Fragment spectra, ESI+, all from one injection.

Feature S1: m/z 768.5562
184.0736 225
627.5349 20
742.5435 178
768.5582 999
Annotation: Tentative composition C43H79NO8P+. Class: Glycerophospholipids. It comes off at 340 s.

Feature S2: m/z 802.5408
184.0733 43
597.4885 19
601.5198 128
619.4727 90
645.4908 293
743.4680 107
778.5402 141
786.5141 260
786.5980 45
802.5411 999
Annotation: Likely the lipid PC 38:8 (C46H76NO8P, [M+H]+). It comes off at 330 s.

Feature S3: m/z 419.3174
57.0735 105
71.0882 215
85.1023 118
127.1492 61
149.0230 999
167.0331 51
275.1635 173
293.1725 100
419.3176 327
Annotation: Tentative composition C26H43O4+. A better scan would help confirm this. It comes off at 281 s.
Possible structures for C26H42O4 [M+H]+ (probability): Diisononyl phthalate, CC(C)CCCCCCOC(=O)c1ccccc1C(=O)OCCCCCCC(C)C 0.23; bis(3,4,4-trimethylhexyl) benzene-1,2-dicarboxylate, CCC(C)(C)C(C)CCOC(=O)c1ccccc1C(=O)OCCC(C)C(C)(C)CC 0.04; bis(4,5-dimethylheptyl) benzene-1,2-dicarboxylate, CCC(C)C(C)CCCOC(=O)c1ccccc1C(=O)OCCCC(C)C(C)CC 0.03; not listed 0.70

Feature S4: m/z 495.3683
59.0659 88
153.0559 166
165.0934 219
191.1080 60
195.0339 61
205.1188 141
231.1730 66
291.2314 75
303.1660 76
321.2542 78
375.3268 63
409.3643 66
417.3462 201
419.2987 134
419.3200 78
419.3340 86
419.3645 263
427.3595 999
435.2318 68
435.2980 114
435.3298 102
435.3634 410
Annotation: Tentative composition C29H51O6+. Another ion of the same compound would help confirm this. It comes off at 292 s.

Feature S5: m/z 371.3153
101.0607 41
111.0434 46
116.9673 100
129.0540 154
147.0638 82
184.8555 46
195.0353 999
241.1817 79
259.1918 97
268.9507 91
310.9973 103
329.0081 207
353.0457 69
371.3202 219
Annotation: The ion is C22H43O4+. A better scan would help confirm this. Much of the strong signal is not assigned to this ion. It comes off at 252 s.

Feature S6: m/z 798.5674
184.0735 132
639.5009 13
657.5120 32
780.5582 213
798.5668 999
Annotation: A weak lead: PC 36:4;O, C44H80NO9P, [M+H]+. A better scan would help confirm this. It comes off at 288 s.

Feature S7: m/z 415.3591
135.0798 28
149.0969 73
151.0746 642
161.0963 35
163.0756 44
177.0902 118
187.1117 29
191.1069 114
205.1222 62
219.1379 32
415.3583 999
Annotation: The ion is C28H47O2+. It comes off at 294 s.

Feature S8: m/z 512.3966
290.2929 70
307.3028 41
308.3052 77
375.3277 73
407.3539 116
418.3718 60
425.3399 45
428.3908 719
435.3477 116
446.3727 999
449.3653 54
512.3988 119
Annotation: The ion is C29H54NO6+. A better scan would help confirm this. It comes off at 302 s.

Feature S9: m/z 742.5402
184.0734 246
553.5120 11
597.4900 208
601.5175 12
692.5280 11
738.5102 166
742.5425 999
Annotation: Tentative composition C41H77NO8P+. A better scan would help confirm this. It comes off at 340 s.

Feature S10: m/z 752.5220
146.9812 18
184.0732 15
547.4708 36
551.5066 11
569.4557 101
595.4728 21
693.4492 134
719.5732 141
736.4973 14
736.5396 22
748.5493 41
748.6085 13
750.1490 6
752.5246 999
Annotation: Assigned ions: 693.4492 C37H67NaO8P+, 146.9812 C2H5NaO4P+. Tentative composition C40H76NNaO8P+. Class: Glycerophospholipids. It comes off at 337 s.

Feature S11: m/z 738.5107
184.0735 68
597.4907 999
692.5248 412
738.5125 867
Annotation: Tentative composition C41H73NO8P+. Class: Glycerophospholipids. It comes off at 339 s.

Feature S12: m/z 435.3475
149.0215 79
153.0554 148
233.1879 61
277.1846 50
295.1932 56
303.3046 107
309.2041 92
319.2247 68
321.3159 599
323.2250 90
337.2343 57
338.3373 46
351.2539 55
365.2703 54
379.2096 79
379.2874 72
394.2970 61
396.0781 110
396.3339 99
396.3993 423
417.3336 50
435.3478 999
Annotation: Tentative composition C27H47O4+. A better scan would help confirm this. It comes off at 272 s.

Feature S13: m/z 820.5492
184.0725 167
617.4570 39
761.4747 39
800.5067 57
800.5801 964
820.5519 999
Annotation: Tentative composition C46H79NO9P+. It comes off at 316 s.

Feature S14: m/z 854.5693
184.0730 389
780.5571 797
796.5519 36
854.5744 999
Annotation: Tentative composition C50H81NO8P+. A better scan would help confirm this. It comes off at 333 s.

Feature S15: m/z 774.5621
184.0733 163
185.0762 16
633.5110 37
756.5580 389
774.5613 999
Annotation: Likely the lipid PC 34:2;O (C42H80NO9P, [M+H]+). It comes off at 266 s.

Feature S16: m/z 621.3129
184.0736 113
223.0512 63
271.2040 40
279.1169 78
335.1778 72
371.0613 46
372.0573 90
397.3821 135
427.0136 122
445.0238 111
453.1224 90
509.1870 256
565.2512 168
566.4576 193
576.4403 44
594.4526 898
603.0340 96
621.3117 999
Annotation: The ion is C33H51O7P2+. A better scan would help confirm this. It comes off at 284 s.

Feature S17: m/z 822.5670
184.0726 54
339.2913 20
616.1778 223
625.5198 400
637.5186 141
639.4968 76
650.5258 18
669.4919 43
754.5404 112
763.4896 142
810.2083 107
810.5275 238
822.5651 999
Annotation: Tentative composition C46H81NO9P+. A better scan would help confirm this. It comes off at 322 s.

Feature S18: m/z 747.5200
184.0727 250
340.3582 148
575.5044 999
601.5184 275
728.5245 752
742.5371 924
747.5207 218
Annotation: C40H76O10P+; most likely C40H75O10P as [M+H]+. No structure assigned. Much of the strong signal is not assigned to this ion. It comes off at 322 s.

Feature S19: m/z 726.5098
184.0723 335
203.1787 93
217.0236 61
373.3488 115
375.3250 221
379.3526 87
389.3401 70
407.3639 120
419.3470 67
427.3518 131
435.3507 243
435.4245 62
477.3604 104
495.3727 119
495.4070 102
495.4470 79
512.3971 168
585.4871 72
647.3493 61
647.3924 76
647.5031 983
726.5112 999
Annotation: The ion is C40H73NO8P+. A better scan would help confirm this. It comes off at 292 s.

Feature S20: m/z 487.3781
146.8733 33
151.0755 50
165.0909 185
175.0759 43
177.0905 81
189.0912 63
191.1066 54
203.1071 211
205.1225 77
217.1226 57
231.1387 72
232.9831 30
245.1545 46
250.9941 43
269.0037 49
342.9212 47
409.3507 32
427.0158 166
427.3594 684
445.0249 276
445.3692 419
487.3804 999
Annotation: Tentative composition C31H51O4+. It comes off at 287 s.

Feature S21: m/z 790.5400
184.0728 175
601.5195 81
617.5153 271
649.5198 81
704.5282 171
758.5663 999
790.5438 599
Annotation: Main product ions: 704.5282 C45H70NO5+, 617.5153 C39H69O5+, 601.5195 C39H69O4+. Tentative composition C45H77NO8P+. It comes off at 326 s.

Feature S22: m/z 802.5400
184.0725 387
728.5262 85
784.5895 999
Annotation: Tentative composition C46H77NO8P+. It comes off at 306 s.

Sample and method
Species: Rattus norvegicus
Preparation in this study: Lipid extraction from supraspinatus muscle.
Health: rotator cuff tear
Material: supraspinatus muscle
Time: 30 days after surgery
Setting: right shoulder
Dataset: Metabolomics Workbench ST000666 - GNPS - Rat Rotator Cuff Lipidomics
Keywords: Metabolomics Workbench, ST000666, MS analysis
